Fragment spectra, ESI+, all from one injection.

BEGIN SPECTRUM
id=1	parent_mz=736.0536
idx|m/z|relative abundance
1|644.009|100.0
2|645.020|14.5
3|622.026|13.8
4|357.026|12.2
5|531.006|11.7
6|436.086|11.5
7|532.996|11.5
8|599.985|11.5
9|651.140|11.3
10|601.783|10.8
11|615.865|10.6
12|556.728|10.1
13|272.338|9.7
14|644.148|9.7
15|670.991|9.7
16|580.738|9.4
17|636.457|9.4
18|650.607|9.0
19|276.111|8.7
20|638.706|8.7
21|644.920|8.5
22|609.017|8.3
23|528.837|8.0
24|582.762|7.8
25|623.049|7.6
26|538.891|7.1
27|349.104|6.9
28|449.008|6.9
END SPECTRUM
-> Ion formula probably C34H19NNaO17+. RT = 2.2 min

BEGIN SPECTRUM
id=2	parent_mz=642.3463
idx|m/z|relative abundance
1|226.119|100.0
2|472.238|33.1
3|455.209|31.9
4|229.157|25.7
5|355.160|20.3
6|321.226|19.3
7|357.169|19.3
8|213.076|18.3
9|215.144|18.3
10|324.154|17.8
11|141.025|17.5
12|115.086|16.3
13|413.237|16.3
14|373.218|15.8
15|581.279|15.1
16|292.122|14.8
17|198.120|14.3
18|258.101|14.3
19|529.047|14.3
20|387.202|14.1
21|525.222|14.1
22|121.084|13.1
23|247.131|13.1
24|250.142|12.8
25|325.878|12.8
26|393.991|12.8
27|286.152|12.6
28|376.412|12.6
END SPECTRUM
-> Fragments with one fitting formula: 115.086 C5H11N2O+. No formula scored well. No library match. RT = 3.3 min

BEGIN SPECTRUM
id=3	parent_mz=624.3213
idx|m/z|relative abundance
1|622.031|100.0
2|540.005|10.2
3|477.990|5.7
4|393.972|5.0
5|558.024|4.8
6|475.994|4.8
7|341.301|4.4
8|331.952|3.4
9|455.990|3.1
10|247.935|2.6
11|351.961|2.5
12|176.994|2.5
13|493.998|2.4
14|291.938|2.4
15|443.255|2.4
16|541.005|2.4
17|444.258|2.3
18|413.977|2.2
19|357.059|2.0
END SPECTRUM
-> Ion formula probably C27H53NaO12P+. The selected precursor is its M+1 isotope peak. RT = 7.1 min

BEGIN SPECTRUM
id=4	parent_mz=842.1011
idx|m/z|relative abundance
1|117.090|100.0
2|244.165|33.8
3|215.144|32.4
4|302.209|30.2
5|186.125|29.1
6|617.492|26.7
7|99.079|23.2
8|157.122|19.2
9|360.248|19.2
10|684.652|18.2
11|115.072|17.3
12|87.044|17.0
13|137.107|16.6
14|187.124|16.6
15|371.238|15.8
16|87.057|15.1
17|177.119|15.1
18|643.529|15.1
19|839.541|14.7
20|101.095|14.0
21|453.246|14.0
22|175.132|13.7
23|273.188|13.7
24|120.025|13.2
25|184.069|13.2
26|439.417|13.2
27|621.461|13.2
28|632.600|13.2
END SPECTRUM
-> Fragments with one fitting formula: 137.107 C8H13N2+, 87.044 C4H7O2+. No formula scored well. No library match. RT = 10.5 min

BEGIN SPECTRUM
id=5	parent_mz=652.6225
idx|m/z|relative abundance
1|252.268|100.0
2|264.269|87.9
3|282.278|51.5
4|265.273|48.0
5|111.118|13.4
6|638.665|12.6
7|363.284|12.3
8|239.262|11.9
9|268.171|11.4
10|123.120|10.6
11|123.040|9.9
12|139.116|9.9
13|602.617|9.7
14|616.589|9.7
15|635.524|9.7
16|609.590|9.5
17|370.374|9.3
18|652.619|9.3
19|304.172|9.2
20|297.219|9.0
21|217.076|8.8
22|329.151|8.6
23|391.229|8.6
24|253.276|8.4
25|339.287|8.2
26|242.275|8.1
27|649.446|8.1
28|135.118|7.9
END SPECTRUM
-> Probably Cer 41:1;O3, C41H81NO4, as [M+H]+. RT = 12.7 min.
Fragment ions: 652.619 precursor; 339.287 C21H39O3+; 282.278 C18H36NO+; 264.269 C18H34N+; 252.268 C17H34N+; 135.118 C10H15+; 111.118 C8H15+

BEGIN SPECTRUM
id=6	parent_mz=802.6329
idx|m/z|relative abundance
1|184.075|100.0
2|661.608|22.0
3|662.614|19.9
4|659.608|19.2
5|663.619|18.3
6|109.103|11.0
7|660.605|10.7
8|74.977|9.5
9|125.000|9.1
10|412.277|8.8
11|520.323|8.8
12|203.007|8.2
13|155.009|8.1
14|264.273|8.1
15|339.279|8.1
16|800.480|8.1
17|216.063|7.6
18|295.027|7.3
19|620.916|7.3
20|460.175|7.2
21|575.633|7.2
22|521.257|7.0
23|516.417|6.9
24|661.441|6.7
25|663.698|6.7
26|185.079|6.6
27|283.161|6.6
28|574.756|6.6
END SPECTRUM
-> Ion formula probably C45H89NO8P+. Likely class: Glycerophospholipids. RT = 13.3 min.
Fragment ions: 660.605 C39H83NO4P+; 659.608 C40H84O4P+; 516.417 C29H59NO4P+; 216.063 C5H15NO6P+; 125.000 C2H6O4P+

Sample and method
Species named by the depositors: Homo sapiens
Acquired on: maXis
Preparation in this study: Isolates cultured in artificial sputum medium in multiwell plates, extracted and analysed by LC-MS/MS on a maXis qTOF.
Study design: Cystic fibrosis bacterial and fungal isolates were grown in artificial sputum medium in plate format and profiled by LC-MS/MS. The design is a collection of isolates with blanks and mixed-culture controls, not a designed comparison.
Sample: material: culture; medium: artificial sputum medium
Title: CF Strains ASM Media
Tags: Cystic Fibrosis, isolates, pathogen
Accession: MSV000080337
